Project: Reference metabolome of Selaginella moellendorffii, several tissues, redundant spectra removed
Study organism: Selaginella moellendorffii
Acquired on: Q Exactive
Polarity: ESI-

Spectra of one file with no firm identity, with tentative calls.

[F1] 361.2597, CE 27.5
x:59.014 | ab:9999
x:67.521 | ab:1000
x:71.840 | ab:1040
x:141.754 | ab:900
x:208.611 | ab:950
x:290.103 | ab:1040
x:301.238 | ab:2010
Composition C19H37O6-; not identified further.
Peak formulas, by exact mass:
59.014 C2H3O2-
301.238 C17H33O4- (C2H4O2 lost)

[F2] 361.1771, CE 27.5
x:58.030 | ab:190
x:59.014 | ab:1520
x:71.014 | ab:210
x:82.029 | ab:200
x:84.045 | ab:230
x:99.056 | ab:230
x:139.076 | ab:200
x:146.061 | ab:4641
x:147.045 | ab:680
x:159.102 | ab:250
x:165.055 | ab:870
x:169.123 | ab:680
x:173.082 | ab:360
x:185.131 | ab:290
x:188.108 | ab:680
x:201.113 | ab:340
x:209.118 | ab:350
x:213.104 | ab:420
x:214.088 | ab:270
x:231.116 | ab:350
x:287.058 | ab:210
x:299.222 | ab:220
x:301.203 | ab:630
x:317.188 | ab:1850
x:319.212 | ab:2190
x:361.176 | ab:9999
C19H25N2O5-; most likely C19H26N2O5 as [M-H]-. No structure assigned.
Peak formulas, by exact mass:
58.030 C2H4NO-
59.014 C2H3O2-
71.014 C3H3O2-
82.029 C4H4NO-
84.045 C4H6NO-
99.056 C4H7N2O-
139.076 C8H11O2-
146.061 C9H8NO-
147.045 C9H7O2-
159.102 C8H15O3-
165.055 C9H9O3-
169.123 C10H17O2-
173.082 C8H13O4-
185.131 C9H17N2O2-
188.108 C12H14NO-
209.118 C12H17O3-
213.104 C13H13N2O-
214.088 C13H12NO2-
317.188 C18H25N2O3- (CO2 lost)
361.176 C19H25N2O5- (precursor)

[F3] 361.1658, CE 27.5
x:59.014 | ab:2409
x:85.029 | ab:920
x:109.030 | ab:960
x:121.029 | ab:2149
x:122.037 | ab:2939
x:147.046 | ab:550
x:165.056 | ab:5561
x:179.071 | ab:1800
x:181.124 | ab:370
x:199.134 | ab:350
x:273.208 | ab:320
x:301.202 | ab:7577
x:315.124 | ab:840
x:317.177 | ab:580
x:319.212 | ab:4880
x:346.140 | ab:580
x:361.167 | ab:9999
Composition C20H25O6-; not identified further. Likely class: Dibenzylbutane lignans.
Peak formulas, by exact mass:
59.014 C2H3O2-
85.029 C4H5O2-
109.030 C6H5O2-
121.029 C7H5O2-
122.037 C7H6O2-•
147.046 C9H7O2-
165.056 C9H9O3-
179.071 C10H11O3-
181.124 C11H17O2-
199.134 C11H19O3-
315.124 C18H19O5- (C2H6O lost)
317.177 C19H25O4- (CO2 lost)
361.167 C20H25O6- (precursor)

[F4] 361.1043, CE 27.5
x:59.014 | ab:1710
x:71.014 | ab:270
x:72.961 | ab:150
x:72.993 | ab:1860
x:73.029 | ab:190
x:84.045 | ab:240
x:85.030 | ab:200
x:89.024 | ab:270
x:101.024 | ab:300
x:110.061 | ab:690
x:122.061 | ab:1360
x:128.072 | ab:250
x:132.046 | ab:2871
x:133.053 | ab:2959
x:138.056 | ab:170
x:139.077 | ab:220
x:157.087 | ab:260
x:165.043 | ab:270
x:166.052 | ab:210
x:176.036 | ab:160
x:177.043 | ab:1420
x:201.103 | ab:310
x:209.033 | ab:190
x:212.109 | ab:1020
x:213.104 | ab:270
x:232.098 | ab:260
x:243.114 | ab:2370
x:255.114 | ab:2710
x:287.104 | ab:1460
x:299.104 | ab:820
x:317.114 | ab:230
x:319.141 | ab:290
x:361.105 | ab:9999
C17H17N2O7-; most likely C17H18N2O7 as [M-H]-. No structure assigned.
Peak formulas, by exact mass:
59.014 C2H3O2-
71.014 C3H3O2-
72.993 C2HO3-
73.029 C3H5O2-
84.045 C4H6NO-
85.030 C4H5O2-
89.024 C3H5O3-
101.024 C4H5O3-
110.061 C6H8NO-
122.061 C7H8NO-
128.072 C6H10NO2-
132.046 C8H6NO-
133.053 C8H7NO-•
138.056 C7H8NO2-
139.077 C8H11O2-
166.052 C8H8NO3-
176.036 C9H6NO3-
177.043 C9H7NO3-•
201.103 C12H13N2O-
212.109 C14H14NO-
213.104 C13H13N2O-
232.098 C13H14NO3-
243.114 C14H15N2O2-
255.114 C15H15N2O2-
287.104 C15H15N2O4- (C2H2O3 lost)
299.104 C16H15N2O4- (CH2O3 lost)
317.114 C16H17N2O5- (CO2 lost)
361.105 C17H17N2O7- (precursor)

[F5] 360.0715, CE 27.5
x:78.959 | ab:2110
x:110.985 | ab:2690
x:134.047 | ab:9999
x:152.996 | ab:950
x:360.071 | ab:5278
[M-H]- of C11H16N5O7P, probably COP(=O)(O)OCC1OC(n2cnc3c(N)ncnc32)C(O)C1O. Likely class: Purine nucleotides.
Structure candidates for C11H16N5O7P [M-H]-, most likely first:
0.72 COP(=O)(O)OCC1OC(n2cnc3c(N)ncnc32)C(O)C1O
0.03 COP(=O)(O)OC1C(CO)OC(n2cnc3c(N)ncnc32)C1O
0.25 other
Peak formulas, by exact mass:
78.959 O3P- metaphosphate
110.985 CH4O4P-
134.047 C5H4N5- deprotonated adenine
152.996 C3H6O5P- glycerophosphate minus water
360.071 C11H15N5O7P- (precursor)

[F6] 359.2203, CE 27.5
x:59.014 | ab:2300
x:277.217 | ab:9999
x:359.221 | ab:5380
Small ions: 59.014 C2H3O2-. Tentative formulas, best first: C20H30F3O2- (score 0.08, explains 63%). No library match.

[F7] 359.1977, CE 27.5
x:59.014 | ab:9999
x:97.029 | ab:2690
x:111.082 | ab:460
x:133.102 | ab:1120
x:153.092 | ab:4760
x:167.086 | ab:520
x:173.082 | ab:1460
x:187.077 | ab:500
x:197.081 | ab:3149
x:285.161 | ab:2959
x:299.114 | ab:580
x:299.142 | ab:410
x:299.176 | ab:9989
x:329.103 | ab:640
Tentative composition C20H27N2O4-.
Peak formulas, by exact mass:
59.014 C2H3O2-
97.029 C5H5O2-
111.082 C7H11O-
133.102 C10H13-
153.092 C9H13O2-
167.086 C13H11-
173.082 C8H13O4-
187.077 C12H11O2-
197.081 C10H13O4-
285.161 C17H21N2O2- (C3H6O2 lost)
299.176 C18H23N2O2- (C2H4O2 lost)

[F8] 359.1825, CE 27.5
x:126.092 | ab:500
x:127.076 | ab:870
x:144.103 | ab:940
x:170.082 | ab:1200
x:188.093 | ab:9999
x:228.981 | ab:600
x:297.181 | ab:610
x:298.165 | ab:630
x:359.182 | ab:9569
Tentative composition C16H27N2O7-.
Peak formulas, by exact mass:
126.092 C7H12NO-
127.076 C7H11O2-
144.103 C7H14NO2-
170.082 C8H12NO3-
188.093 C8H14NO4-
359.182 C16H27N2O7- (precursor)

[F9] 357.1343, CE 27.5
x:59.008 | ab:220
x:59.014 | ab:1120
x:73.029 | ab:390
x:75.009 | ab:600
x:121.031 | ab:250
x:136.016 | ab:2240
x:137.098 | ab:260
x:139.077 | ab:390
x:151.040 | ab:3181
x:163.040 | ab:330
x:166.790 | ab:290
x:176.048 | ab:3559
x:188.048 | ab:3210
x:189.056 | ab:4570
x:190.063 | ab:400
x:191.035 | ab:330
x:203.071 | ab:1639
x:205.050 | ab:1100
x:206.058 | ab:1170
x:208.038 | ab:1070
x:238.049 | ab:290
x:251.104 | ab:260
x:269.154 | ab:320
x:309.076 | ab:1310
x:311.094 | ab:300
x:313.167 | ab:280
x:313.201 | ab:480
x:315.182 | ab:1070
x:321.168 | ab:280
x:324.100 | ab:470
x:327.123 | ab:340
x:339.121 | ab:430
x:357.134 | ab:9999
Likely pinoresinol, COc1cc(C2OCC3C(c4ccc(O)c(OC)c4)OCC23)ccc1O or a close isomer (C20H22O6, [M-H]-).
Structure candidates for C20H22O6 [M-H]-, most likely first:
0.44 pinoresinol, COc1cc(C2OCC3C(c4ccc(O)c(OC)c4)OCC23)ccc1O
0.10 COC1=CC(=CC2COC(c3ccc(O)c(OC)c3)C2CO)C=CC1=O
0.08 COc1ccc(CC2COC(c3ccc(O)c(OC)c3)C23CO3)cc1O
0.07 COc1ccc(C2OCC3C(c4ccc(OC)c(O)c4)OCC23)cc1O
0.05 COc1ccc(C2OCC3C(c4ccc(O)c(OC)c4)OCC23)cc1O
0.26 other
Peak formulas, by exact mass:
59.014 C2H3O2-
73.029 C3H5O2-
75.009 C2H3O3-
121.031 C7H5O2-
136.016 C7H4O3-•
137.098 C9H13O-
139.077 C8H11O2-
151.040 C8H7O3-
163.040 C9H7O3-
176.048 C10H8O3-•
188.048 C11H8O3-•
189.056 C11H9O3-
191.035 C10H7O4-
203.071 C12H11O3-
205.050 C11H9O4-
208.038 C10H8O5-•
309.076 C18H13O5- (C2H8O lost)
311.094 C18H15O5- (C2H6O lost)
324.100 C19H16O5-•
327.123 C19H19O5- (CH2O lost)
357.134 C20H21O6- (precursor)

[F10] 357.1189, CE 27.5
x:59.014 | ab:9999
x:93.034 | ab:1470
C16H21O9-; most likely C16H22O9 as [M-H]-. No structure assigned.
Peak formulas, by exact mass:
59.014 C2H3O2-
93.034 C6H5O-

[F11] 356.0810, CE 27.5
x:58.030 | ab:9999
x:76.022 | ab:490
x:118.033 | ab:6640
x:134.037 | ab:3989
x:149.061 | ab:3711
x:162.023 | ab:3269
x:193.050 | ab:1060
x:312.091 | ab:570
Tentative formulas, best first: C15H18NO7S- (score 0.79, explains 80%). If right, neutral C15H19NO7S, [M-H]-. Under C15H18NO7S-: peaks explained: 312.091 C14H18NO5S-, 162.023 C5H8NO3S-, 149.061 C9H9O2-, 118.033 C4H8NOS-, 76.022 C2H6NS-, 58.030 C2H4NO-. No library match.

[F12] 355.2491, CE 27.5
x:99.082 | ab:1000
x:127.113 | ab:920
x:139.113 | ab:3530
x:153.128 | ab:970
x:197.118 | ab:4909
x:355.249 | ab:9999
A weak lead: FA 20:2;O3, C20H36O5, [M-H]-.
Peak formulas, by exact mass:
99.082 C6H11O-
127.113 C8H15O-
139.113 C9H15O-
153.128 C10H17O-
197.118 C11H17O3-
355.249 C20H35O5- (precursor)

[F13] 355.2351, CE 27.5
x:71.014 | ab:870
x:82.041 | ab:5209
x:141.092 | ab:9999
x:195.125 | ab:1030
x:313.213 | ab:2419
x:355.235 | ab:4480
Tentative formulas, best first: C17H31N4O4- (score 0.80, explains 82%). If right, neutral C17H32N4O4, [M-H]-. Under C17H31N4O4-: assigned ions: 313.213 C16H29N2O4-, 195.125 C9H15N4O-, 141.092 C8H13O2-, 82.041 C3H4N3-, 71.014 C3H3O2-. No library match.

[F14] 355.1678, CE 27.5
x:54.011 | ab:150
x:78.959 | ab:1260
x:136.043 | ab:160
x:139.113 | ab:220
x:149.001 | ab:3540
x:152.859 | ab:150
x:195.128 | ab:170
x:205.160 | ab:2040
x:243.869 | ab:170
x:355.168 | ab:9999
Tentative formulas, best first: C18H28O5P- (score 0.27, explains 77%). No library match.

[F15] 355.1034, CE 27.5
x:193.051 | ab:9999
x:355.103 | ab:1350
Likely Feruloyl Hexoside, COc1cc(C=CC(=O)OC2OC(CO)C(O)C(O)C2O)ccc1O or a close isomer (C16H20O9, [M-H]-).
Peak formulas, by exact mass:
193.051 C10H9O4-
355.103 C16H19O9- (precursor)

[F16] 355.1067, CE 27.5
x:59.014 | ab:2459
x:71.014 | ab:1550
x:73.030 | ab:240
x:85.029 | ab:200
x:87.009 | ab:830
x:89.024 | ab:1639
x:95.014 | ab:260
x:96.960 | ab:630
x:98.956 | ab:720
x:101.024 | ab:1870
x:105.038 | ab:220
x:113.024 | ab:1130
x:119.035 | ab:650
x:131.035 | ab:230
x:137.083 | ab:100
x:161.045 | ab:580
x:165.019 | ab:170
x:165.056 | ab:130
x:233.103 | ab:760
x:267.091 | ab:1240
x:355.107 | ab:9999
Tentative composition C13H23O9S-.
Structure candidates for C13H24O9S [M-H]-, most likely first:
0.16 CC1OC(CO)C(OC2OC(CS)C(O)C(O)C2O)C(O)C1O
0.10 COC1OC(CO)C(O)C(OC2OC(CSC)C(O)C2O)C1O
0.08 CC1C(S)OC(CO)C(OC2OC(CO)C(O)C(O)C2O)C1O
0.07 COC1OC(CO)C(OC2OC(CSC)C(O)C2O)C(O)C1O
0.06 CCC1OC(OC2OC(CS)C(O)C(O)C2O)C(O)C(O)C1O
0.53 other
Peak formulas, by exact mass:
59.014 C2H3O2-
71.014 C3H3O2-
73.030 C3H5O2-
85.029 C4H5O2-
87.009 C3H3O3-
89.024 C3H5O3-
95.014 C5H3O2-
96.960 HO4S-
101.024 C4H5O3-
105.038 C4H9OS-
113.024 C5H5O3-
119.035 C4H7O4-
131.035 C5H7O4-
137.083 C5H13O4-
161.045 C6H9O5-
165.019 C8H5O4-
165.056 C9H9O3-
233.103 C10H17O6-
267.091 C10H19O6S- (C3H4O3 lost)
355.107 C13H23O9S- (precursor)
